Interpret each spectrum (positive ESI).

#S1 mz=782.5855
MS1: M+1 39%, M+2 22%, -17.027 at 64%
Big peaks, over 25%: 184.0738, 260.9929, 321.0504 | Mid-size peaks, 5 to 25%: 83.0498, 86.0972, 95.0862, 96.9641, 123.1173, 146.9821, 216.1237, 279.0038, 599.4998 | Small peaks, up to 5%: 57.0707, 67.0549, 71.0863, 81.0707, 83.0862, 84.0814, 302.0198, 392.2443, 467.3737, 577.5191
By mass alone: 123.1173 C9H15+, 95.0862 C7H11+, 86.0972 C5H12N+, 83.0498 C5H7O+. No confident formula. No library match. It comes off at 878 s. CE 27.5.

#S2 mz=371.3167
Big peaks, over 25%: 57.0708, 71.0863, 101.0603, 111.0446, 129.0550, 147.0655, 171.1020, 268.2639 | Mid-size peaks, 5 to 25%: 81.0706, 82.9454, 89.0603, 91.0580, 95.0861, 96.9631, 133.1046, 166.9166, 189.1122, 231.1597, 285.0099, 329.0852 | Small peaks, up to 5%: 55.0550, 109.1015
[M+H]+ of C22H42O4; best candidate, uncertain: Di(2-ethylhexyl) adipate, CCCCC(CC)COC(=O)CCCCC(=O)OCC(CC)CCCC. Likely class: Fatty Acyls. Confidence 0.67. The spectrum may be mixed. It comes off at 878 s. CE 27.5.
Candidates for C22H42O4 [M+H]+, with the chance of each: Di(2-ethylhexyl) adipate, CCCCC(CC)COC(=O)CCCCC(=O)OCC(CC)CCCC: 0.67; Dioctyl adipate, CCCCCCCCOC(=O)CCCCC(=O)OCCCCCCCC: 0.08; none of these: 0.25
Peak formulas, by exact mass: 231.1597 = C12H23O4+; 189.1122 = C9H17O4+; 171.1020 = C9H15O3+; 147.0655 = C6H11O4+; 129.0550 = C6H9O3+; 111.0446 = C6H7O2+; 109.1015 = C8H13+; 101.0603 = C5H9O2+; 95.0861 = C7H11+; 81.0706 = C6H9+; 71.0863 = C5H11+; 57.0708 = C4H9+; 55.0550 = C4H7+

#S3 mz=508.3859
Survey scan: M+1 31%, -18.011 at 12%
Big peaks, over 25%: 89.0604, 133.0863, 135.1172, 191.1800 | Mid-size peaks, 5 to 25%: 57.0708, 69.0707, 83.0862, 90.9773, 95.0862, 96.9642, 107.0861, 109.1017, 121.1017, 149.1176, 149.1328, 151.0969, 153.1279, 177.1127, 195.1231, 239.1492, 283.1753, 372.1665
Likely formula C26H50O8 ([M+NH4]+, ion C26H54NO8+). Confidence 0.77. It comes off at 875 s. CE 27.5.
Peak formulas, by exact mass: 239.1492 = C10H23O6+; 195.1231 = C8H19O5+; 191.1800 = C14H23+; 177.1127 = C8H17O4+; 153.1279 = C10H17O+; 151.0969 = C6H15O4+; 149.1328 = C11H17+; 149.1176 = C7H17O3+; 135.1172 = C10H15+; 133.0863 = C6H13O3+; 121.1017 = C9H13+; 109.1017 = C8H13+; 107.0861 = C8H11+; 95.0862 = C7H11+; 89.0604 = C4H9O2+; 83.0862 = C6H11+; 69.0707 = C5H9+; 57.0708 = C4H9+

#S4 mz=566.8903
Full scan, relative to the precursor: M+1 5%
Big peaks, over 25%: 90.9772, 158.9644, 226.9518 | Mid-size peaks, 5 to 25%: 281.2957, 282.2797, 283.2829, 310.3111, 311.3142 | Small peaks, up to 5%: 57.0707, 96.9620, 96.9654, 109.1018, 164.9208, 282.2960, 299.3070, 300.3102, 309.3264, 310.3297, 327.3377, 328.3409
Likely salt cluster ion: C8O8F12Na5+. Confidence 0.82. It comes off at 883 s. CE 27.5.

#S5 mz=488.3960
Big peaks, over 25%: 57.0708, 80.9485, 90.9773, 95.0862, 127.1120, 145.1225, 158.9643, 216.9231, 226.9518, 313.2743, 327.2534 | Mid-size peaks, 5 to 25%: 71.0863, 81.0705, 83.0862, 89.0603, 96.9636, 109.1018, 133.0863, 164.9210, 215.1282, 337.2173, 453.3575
Best ion formula, uncertain: C27H54NO6+. The spectrum may be mixed. It comes off at 880 s. CE 27.5.
Peak formulas, by exact mass: 327.2534 = C19H35O4+; 313.2743 = C19H37O3+; 215.1282 = C11H19O4+; 145.1225 = C8H17O2+; 127.1120 = C8H15O+; 109.1018 = C8H13+; 95.0862 = C7H11+; 83.0862 = C6H11+; 81.0705 = C6H9+; 71.0863 = C5H11+; 57.0708 = C4H9+

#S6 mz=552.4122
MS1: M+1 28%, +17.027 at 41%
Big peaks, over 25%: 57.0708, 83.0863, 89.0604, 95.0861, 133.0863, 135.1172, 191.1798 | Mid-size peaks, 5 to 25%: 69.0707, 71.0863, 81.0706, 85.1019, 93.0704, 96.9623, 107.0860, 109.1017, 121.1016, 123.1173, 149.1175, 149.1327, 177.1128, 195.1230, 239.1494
Best ion formula, uncertain: C28H58NO9+. Confidence 0.64. It comes off at 883 s. CE 27.5.
Peak formulas, by exact mass: 239.1494 = C10H23O6+; 195.1230 = C8H19O5+; 191.1798 = C14H23+; 177.1128 = C8H17O4+; 149.1327 = C11H17+; 149.1175 = C7H17O3+; 135.1172 = C10H15+; 133.0863 = C6H13O3+; 123.1173 = C9H15+; 121.1016 = C9H13+; 109.1017 = C8H13+; 107.0860 = C8H11+; 95.0861 = C7H11+; 93.0704 = C7H9+; 89.0604 = C4H9O2+; 85.1019 = C6H13+; 83.0863 = C6H11+; 81.0706 = C6H9+; 71.0863 = C5H11+; 69.0707 = C5H9+; 57.0708 = C4H9+

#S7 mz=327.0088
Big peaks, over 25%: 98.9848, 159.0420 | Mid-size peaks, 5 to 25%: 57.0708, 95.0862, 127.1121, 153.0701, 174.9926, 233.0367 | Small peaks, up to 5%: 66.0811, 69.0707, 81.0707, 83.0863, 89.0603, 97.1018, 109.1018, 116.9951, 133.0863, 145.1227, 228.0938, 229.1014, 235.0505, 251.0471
Best ion formula, uncertain: C9H19Cl3O4P+. The spectrum may be mixed. It comes off at 882 s. CE 27.5.

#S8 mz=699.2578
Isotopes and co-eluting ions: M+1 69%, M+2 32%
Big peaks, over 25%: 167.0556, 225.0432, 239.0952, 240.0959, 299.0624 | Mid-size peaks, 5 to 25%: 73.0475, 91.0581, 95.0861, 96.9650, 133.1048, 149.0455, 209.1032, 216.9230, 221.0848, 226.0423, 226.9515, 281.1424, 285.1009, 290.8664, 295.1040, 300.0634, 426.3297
By mass alone: 149.0455 C5H9O5+, 95.0861 C7H11+. No confident formula. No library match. It comes off at 886 s. CE 27.5.

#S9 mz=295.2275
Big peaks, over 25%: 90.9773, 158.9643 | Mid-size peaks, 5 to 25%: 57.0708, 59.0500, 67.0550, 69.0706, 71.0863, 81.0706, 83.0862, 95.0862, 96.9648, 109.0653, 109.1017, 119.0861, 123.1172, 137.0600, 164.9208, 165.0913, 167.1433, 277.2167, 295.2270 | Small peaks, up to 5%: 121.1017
Likely formula C18H30O3 ([M+H]+, ion C18H31O3+). Some main peaks are unassigned, so the spectrum may be mixed. The spectrum may be mixed. It comes off at 881 s. CE 27.5.

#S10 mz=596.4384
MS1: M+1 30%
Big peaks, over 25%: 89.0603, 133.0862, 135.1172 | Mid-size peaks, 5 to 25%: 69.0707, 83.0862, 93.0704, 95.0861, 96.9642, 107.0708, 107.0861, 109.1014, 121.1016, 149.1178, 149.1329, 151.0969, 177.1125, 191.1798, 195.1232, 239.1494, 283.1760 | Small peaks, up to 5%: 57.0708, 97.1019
Best ion formula, uncertain: C30H62NO10+. Confidence 0.52. It comes off at 880 s. CE 27.5.
Peak formulas, by exact mass: 283.1760 = C12H27O7+; 239.1494 = C10H23O6+; 195.1232 = C8H19O5+; 191.1798 = C14H23+; 177.1125 = C8H17O4+; 151.0969 = C6H15O4+; 149.1329 = C11H17+; 149.1178 = C7H17O3+; 135.1172 = C10H15+; 133.0862 = C6H13O3+; 121.1016 = C9H13+; 109.1014 = C8H13+; 107.0861 = C8H11+; 107.0708 = C4H11O3+; 97.1019 = C7H13+; 95.0861 = C7H11+; 93.0704 = C7H9+; 89.0603 = C4H9O2+; 83.0862 = C6H11+; 69.0707 = C5H9+; 57.0708 = C4H9+

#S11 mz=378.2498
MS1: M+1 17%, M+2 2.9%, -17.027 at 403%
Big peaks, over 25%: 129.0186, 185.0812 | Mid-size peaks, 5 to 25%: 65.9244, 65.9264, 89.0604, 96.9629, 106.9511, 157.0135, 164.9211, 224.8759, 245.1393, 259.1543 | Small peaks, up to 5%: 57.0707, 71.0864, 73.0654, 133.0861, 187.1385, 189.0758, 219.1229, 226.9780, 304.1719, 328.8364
[M+NH4]+ of C18H32O7, probably Tributyl citrate, CCCCOC(=O)CC(O)(CC(=O)OCCCC)C(=O)OCCCC. Likely class: Carboxylic acids and derivatives. Confidence 0.71. It comes off at 878 s. CE 27.5.
Candidates for C18H32O7 [M+NH4]+, with the chance of each: Tributyl citrate, CCCCOC(=O)CC(O)(CC(=O)OCCCC)C(=O)OCCCC: 0.71; tris(2-methylpropyl) 2-hydroxypropane-1,2,3-tricarboxylate, CC(C)COC(=O)CC(O)(CC(=O)OCC(C)C)C(=O)OCC(C)C: 0.05; dibutyl 2-(1-butylperoxyethenyl)-2-hydroxybutanedioate, C=C(OOCCCC)C(O)(CC(=O)OCCCC)C(=O)OCCCC: 0.03; none of these: 0.21
Peak formulas, by exact mass: 259.1543 = C13H23O5+; 245.1393 = C12H21O5+ (*C(O)(CC(=O)OCCCC)C(=O)OCCCC); 185.0812 = C9H13O4+; 157.0135 = C6H5O5+; 129.0186 = C5H5O4+; 89.0604 = C4H9O2+; 71.0864 = C5H11+; 57.0707 = C4H9+ (*CCCC)

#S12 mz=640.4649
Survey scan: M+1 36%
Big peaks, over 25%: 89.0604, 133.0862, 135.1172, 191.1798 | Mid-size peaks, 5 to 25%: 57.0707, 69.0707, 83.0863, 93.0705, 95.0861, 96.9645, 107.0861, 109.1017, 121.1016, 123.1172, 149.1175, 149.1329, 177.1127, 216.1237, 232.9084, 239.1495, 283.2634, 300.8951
Best ion formula, uncertain: C32H66NO11+. The call may need more than this one scan. Confidence 0.79. It comes off at 886 s. CE 27.5.
Peak formulas, by exact mass: 239.1495 = C10H23O6+; 216.1237 = C10H18NO4+; 191.1798 = C14H23+; 177.1127 = C8H17O4+; 149.1329 = C11H17+; 149.1175 = C7H17O3+; 135.1172 = C10H15+; 133.0862 = C6H13O3+; 123.1172 = C9H15+; 121.1016 = C9H13+; 109.1017 = C8H13+; 107.0861 = C8H11+; 95.0861 = C7H11+; 93.0705 = C7H9+; 89.0604 = C4H9O2+; 83.0863 = C6H11+; 69.0707 = C5H9+; 57.0707 = C4H9+

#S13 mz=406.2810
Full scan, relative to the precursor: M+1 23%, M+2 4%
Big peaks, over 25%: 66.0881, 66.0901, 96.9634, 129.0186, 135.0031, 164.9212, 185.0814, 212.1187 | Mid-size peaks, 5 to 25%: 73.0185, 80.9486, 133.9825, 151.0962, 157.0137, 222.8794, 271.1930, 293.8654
Likely formula C20H36O7 ([M+NH4]+, ion C20H40NO7+). Some main peaks are unassigned, so the spectrum may be mixed. It comes off at 882 s. CE 27.5.

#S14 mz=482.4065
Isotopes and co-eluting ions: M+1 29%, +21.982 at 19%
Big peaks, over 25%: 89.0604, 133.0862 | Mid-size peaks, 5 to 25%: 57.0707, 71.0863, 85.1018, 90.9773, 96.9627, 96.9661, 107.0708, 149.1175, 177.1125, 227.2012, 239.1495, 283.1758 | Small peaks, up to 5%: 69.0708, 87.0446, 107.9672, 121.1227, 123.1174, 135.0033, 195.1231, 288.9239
Likely formula C25H52O7 ([M+NH4]+, ion C25H56NO7+). Likely class: Organooxygen compounds. Confidence 0.87. It comes off at 883 s. CE 27.5.
Candidates for C25H52O7 [M+NH4]+, with the chance of each: CCCCCCCCCCCCCOCCOCCOCCOCCOCCOCCO: 0.24; CCCCCCCCCCCC(C)OCCOCCOCCOCCOCCOCCO (in silico): 0.08; none of these: 0.68
Peak formulas, by exact mass: 283.1758 = C12H27O7+; 239.1495 = C10H23O6+; 227.2012 = C14H27O2+; 195.1231 = C8H19O5+; 149.1175 = C7H17O3+; 107.0708 = C4H11O3+; 85.1018 = C6H13+; 71.0863 = C5H11+; 69.0708 = C5H9+; 57.0707 = C4H9+

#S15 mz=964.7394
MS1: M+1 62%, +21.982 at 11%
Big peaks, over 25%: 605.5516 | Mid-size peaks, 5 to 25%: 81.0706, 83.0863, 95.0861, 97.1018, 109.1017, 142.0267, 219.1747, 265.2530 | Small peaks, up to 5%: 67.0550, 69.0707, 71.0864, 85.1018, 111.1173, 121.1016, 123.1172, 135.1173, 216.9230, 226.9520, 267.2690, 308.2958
By mass alone: 109.1017 C8H13+, 97.1018 C7H13+, 95.0861 C7H11+, 83.0863 C6H11+, 81.0706 C6H9+. No confident formula. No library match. It comes off at 883 s. CE 27.5.

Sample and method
Organism or sample type: Homo sapiens
Instrument: Thermo Q Exactive Orbitrap
Sample metadata: material: adipose tissue; clinical group: healthy; extract: acetonitrile phase (polar lipids); chromatography: Reversed phase; Thermo Accucore C18 (150 x 2.1mm,2.6um); sample source: Abdominal WAT; extraction phase: ACN
Data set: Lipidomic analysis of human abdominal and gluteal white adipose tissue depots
